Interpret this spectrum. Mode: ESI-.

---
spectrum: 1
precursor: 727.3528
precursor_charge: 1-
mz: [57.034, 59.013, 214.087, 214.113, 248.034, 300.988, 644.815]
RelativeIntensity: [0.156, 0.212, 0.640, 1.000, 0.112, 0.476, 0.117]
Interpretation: No confident match or formula. Retention time: 360 s. Energy setting: 40.

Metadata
Source: Triticum aestivum
Instrument: Thermo Q Exactive HF-X Orbitrap
Study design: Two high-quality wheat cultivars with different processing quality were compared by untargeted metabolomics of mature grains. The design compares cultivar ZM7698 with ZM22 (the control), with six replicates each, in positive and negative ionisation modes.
Strain: Zhoumai 22
Extract: 80% methanol
Method: negative polarity, C18
Material: grain
Sample metadata: chromatography: Reversed phase; Thermo Hypersil GOLD C18 (100 x 2.1mm, 1.9um)
Study: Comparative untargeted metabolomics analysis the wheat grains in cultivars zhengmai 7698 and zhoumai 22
